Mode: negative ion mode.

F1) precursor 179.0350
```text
59.014,15
71.014,13
87.009,15
107.050,12
134.037,25
135.045,1000 = C8H7O2- (loss of CO2)
151.003,11
161.045,14
179.035,189 = C9H7O4- (precursor)
```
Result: Likely Caffeic acid, O=C(O)C=Cc1ccc(O)c(O)c1 (C9H8O4, [M-H]-). Likely class: Cinnamic acids and derivatives. Confidence 0.87. CE 27.5.
Chance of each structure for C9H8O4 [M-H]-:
  Caffeic acid, O=C(O)C=Cc1ccc(O)c(O)c1 (87%)
  none of these (13%)

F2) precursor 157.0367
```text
59.014,676 = C2H3O2- (loss of C2H2N4O)
71.025,93 = C2H3N2O- (loss of C2H2N2O2)
77.007,50
80.965,78
97.004,1000 = C3HN2O2- (loss of CH4N2O)
114.031,782 = C3H4N3O2- (loss of HNCO)
124.988,113
140.010,48 = C4H2N3O3- (loss of NH3)
141.991,503
157.036,58 = C4H5N4O3- (precursor)
```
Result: Likely Allantoin, NC(=O)NC1N=C(O)N=C1O (C4H6N4O3, [M-H]-). Confidence 0.77. CE 27.5.
Chance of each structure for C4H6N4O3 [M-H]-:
  Allantoin, NC(=O)NC1N=C(O)N=C1O (77%)
  (5-hydroxy-2-oxo-1H-imidazol-3-yl)urea, NC(=O)Nn1cc(O)[nH]c1=O (3%)
  none of these (20%)

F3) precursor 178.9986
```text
63.024,216 = C5H3- (loss of C3O5)
65.003,83 = C4HO- (loss of C4H2O4)
83.014,154
87.009,98
107.014,415
135.045,76
151.004,1000
161.046,53
169.014,220
178.999,530 = C8H3O5- (precursor)
```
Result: C8H3O5-; most likely C8H4O5 as [M-H]-. No structure assigned. Likely class: Benzofurans. Confidence 0.88. CE 27.5.
Chance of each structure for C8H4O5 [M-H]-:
  4,6-dihydroxy-1-benzofuran-2,3-dione, O=C1Oc2cc(O)cc(O)c2C1=O (44%)
  5-hydroxy-1,4-benzodioxine-2,3-dione, O=c1oc2cccc(O)c2oc1=O (3%)
  O=c1oc2ccc(O)cc2oc1=O (in silico) (3%)
  none of these (50%)

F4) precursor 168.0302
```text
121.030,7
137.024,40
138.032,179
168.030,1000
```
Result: C7H6NO4-; most likely C7H7NO4 as [M-H]-. No structure assigned. CE 27.5.

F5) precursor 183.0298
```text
65.003,40 = C4HO- (loss of C4H6O4)
97.030,44 = C5H5O2- (loss of C3H2O3)
121.029,29
124.017,427 = C6H4O3-•
139.040,413 = C7H7O3- (loss of CO2)
149.996,10
165.019,1000 = C8H5O4- (loss of H2O)
168.006,25
183.030,642 = C8H7O5- (precursor)
```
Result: [M-H]- of C8H8O5; a weak lead is 2,6-dihydroxy-4-methoxybenzoic acid, COc1cc(O)c(C(=O)O)c(O)c1 or something close to it. Likely class: Benzene and substituted derivatives. Confidence 0.51. CE 27.5.
Chance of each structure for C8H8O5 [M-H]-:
  2,6-dihydroxy-4-methoxybenzoic acid, COc1cc(O)c(C(=O)O)c(O)c1 (41%)
  2,4-dihydroxy-6-methoxybenzoic acid, COc1cc(O)cc(O)c1C(=O)O (in silico) (3%)
  none of these (56%)

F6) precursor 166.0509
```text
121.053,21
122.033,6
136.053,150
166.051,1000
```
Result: C8H8NO3-; most likely C8H9NO3 as [M-H]-. No structure assigned. CE 27.5.

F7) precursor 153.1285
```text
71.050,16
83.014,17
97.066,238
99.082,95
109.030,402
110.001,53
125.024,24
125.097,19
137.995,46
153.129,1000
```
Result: C10H17O-; most likely C10H18O as [M-H]-. No structure assigned. CE 27.5.

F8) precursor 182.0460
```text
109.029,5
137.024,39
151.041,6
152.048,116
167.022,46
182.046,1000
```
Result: C8H8NO4-; most likely C8H9NO4 as [M-H]-. No structure assigned. CE 27.5.

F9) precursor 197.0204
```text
78.035,21 = C5H4N- (loss of C2HNO5)
104.014,24
133.017,25
137.012,31
138.020,20 = C6H4NO3- (loss of CHNO2)
150.020,72
151.028,20
179.010,25
180.018,71 = C7H4N2O4-•
197.020,1000 = C7H5N2O5- (precursor)
```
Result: The ion is C7H5N2O5-. Confidence 1.00. CE 27.5.

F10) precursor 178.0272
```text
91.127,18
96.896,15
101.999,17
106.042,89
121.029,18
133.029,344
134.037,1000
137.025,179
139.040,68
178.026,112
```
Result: Tentative formulas, best first: C5H9NO4P- (75% of fragment height). Losses from the precursor: CO2 to 134.037. CE 27.5.

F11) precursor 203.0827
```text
71.014,95 = C3H3O2- (loss of C8H8N2)
72.009,227 = C2H2NO2- (loss of C9H9N)
74.025,386 = C2H4NO2- glycinate
97.066,232
116.051,1000 = C8H6N- (piece *c1c[nH]c2ccccc12)
142.066,273 = C10H8N- (loss of CH3NO2)
159.093,206 = C10H11N2- (loss of CO2)
185.046,472
186.056,47 = C11H8NO2- (loss of NH3)
203.083,622 = C11H11N2O2- (precursor)
```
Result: Likely Tryptophan, NC(Cc1c[nH]c2ccccc12)C(=O)O (C11H12N2O2, [M-H]-). Likely class: Indoles and derivatives. Confidence 0.89. CE 27.5.
Chance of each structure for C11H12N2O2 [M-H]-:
  Tryptophan, NC(Cc1c[nH]c2ccccc12)C(=O)O (89%)
  none of these (11%)

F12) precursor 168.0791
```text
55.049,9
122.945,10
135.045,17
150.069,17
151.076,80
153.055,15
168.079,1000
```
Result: Losses from the precursor: H2O to 150.069. Fragments with one fitting formula: 153.055 C8H9O3-. CE 27.5.

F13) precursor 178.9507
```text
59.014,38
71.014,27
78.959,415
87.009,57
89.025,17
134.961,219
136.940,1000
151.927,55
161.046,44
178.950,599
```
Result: Likely inorganic or metal-containing ion. Confidence 0.80. CE 27.5.

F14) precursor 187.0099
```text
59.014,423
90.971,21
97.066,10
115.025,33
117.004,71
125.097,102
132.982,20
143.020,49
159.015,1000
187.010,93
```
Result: Losses from the precursor: CO to 159.015. CE 27.5.

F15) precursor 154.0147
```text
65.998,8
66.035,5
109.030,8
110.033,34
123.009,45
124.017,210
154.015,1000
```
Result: Tentatively 4-Nitrocatechol, O=[N+]([O-])c1ccc(O)c(O)c1 (C6H5NO4, [M-H]-). CE 27.5.

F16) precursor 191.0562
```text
57.035,23 = C3H5O- (loss of C4H6O5)
85.030,249 = C4H5O2- (loss of C3H6O4)
87.009,240 = C3H3O3- (loss of C4H8O3)
93.035,48 = C6H5O- (loss of CH6O5)
111.009,497 = C5H3O3- (loss of C2H8O3)
111.045,27 = C6H7O2- (loss of CH4O4)
127.040,42 = C6H7O3- (loss of CH2O2 + H2O)
129.020,31 = C5H5O4- (loss of C2H6O2)
173.046,24 = C7H9O5- (loss of H2O)
191.056,1000 = C7H11O6- (precursor)
```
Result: Likely Quinic acid, O=C(O)C1(O)CC(O)C(O)C(O)C1 (C7H12O6, [M-H]-). Likely class: Organooxygen compounds. Confidence 0.82. CE 27.5.
Chance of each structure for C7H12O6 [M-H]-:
  Quinic acid, O=C(O)C1(O)CC(O)C(O)C(O)C1 (82%)
  none of these (18%)

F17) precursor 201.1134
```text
57.034,46 = C3H5O- (loss of C7H12O3)
59.014,16
111.081,50 = C7H11O- (loss of C3H6O3)
137.097,14
139.113,1000 = C9H15O- (loss of CH2O3)
157.066,106
157.123,23
183.103,403 = C10H15O3- (loss of H2O)
201.113,834 = C10H17O4- (precursor)
```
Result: Tentative composition C10H17O4-. This spectrum alone may not be enough to confirm it. Confidence 0.65. CE 27.5.

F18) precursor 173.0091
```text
57.035,40 = C3H5O- (loss of C3O5)
67.019,76 = C4H3O- (loss of C2H2O5)
73.030,37
85.030,260 = C4H5O2- (loss of C2O4)
93.035,119
99.009,24
111.009,1000 = C5H3O3- (loss of CH2O3)
111.045,60
129.019,52 = C5H5O4- (loss of CO2)
154.999,40
```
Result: Tentatively Aconitic acid, O=C(O)C=C(CC(=O)O)C(=O)O (C6H6O6, [M-H]-). This spectrum alone may not be enough to confirm it. Confidence 0.50. CE 27.5.
Chance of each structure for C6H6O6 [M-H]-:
  Aconitic acid, O=C(O)C=C(CC(=O)O)C(=O)O (50%)
  3,4-dihydroxyhexa-2,4-dienedioic acid, O=C(O)C=C(O)C(O)=CC(=O)O (4%)
  none of these (46%)

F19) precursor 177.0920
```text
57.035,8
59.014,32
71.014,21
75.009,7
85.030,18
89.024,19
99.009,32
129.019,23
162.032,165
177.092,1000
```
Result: Tentative composition C11H13O2-. This spectrum alone may not be enough to confirm it. CE 27.5.

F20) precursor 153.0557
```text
81.035,12
108.022,23
109.029,398 = C6H5O2- (loss of C2H4O)
110.001,27
122.038,10
123.045,1000 = C7H7O2- (loss of CH2O)
125.024,14
137.996,34
153.056,185 = C8H9O3- (precursor)
```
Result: Tentatively Hydroxytyrosol, OCCc1ccc(O)c(O)c1 (C8H10O3, [M-H]-). Likely class: Phenols. Confidence 0.68. CE 27.5.
Chance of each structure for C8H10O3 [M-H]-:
  Hydroxytyrosol, OCCc1ccc(O)c(O)c1 (68%)
  5-hydroxy-2-oxabicyclo[3.3.1]non-7-en-6-one, O=C1C=CC2CC1(O)CCO2 (6%)
  4-hydroxy-4-(2-hydroxyethyl)cyclohexa-2,5-dien-1-one, O=C1C=CC(O)(CCO)C=C1 (4%)
  none of these (22%)

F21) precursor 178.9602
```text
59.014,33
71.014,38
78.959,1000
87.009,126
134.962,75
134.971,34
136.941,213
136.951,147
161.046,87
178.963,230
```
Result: Likely inorganic or metal-containing ion. Confidence 0.80. CE 27.5.

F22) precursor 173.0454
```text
73.029,190 = C3H5O2- (loss of C4H4O3)
83.050,77 = C5H7O- (loss of C2H2O4)
85.029,1000 = C4H5O2- (loss of C3H4O3)
93.035,367 = C6H5O- (loss of CH4O4)
99.045,58 = C5H7O2- (loss of C2H2O3)
111.009,111 = C5H3O3- (loss of C2H6O2)
111.045,152 = C6H7O2- (loss of CH2O3)
129.019,177 = C5H5O4- (loss of C2H4O)
137.024,113 = C7H5O3- (loss of 2 H2O)
173.046,53 = C7H9O5- (precursor)
```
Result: Tentative composition C7H9O5-. This spectrum alone may not be enough to confirm it. Confidence 0.77. CE 27.5.

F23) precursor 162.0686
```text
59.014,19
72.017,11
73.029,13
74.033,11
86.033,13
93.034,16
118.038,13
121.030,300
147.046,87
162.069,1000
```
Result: Fragments with one fitting formula: 93.034 C6H5O-. CE 27.5.

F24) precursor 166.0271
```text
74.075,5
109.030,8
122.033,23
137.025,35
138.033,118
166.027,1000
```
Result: Tentative formulas, best first: C4H9NO4P- (74% of fragment height). Losses from the precursor: CO to 138.033. Fragments with one fitting formula: 109.030 C6H5O2-. CE 27.5.

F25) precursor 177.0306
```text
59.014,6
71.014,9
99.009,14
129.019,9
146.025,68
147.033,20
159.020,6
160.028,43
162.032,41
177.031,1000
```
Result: C8H5N2O3-; most likely C8H6N2O3 as [M-H]-. No structure assigned. CE 27.5.

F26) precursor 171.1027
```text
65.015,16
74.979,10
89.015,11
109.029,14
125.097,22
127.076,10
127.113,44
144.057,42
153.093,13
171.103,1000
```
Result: Tentative composition C9H15O3-. This spectrum alone may not be enough to confirm it. CE 27.5.

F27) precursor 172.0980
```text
128.108,26
130.087,1000 = C6H12NO2- (loss of C2H2O)
172.098,135 = C8H14NO3- (precursor)
```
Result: [M-H]- of C8H15NO3; a weak lead is N-acetyl-l-leucine, CC(=O)NC(CC(C)C)C(=O)O or something close to it. Likely class: Carboxylic acids and derivatives. Confidence 0.52. CE 27.5.
Chance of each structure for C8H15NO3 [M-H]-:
  N-acetyl-l-leucine, CC(=O)NC(CC(C)C)C(=O)O (52%)
  N-Acetyl-allo-isoleucine, CCC(C)C(NC(C)=O)C(=O)O (19%)
  none of these (29%)

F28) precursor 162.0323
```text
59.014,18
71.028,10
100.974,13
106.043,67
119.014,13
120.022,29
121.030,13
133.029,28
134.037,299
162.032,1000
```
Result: Losses from the precursor: CO to 134.037. Fragments with one fitting formula: 59.014 C2H3O2-. CE 27.5.

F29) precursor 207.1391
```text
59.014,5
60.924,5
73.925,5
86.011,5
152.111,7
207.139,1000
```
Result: The ion is C13H19O2-. CE 27.5.

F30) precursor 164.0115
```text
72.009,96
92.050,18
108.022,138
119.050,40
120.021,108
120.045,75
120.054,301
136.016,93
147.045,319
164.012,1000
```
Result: Losses from the precursor: CO to 136.016, CO2 to 120.021. Fragments with one fitting formula: 72.009 C2H2NO2-. CE 27.5.

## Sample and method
Organism listed for the study: Taxus wallichiana var. chinensis
Instrument: Q Exactive
Study: Reference metabolome of Taxus wallichiana var. chinensis, several tissues, redundant spectra removed
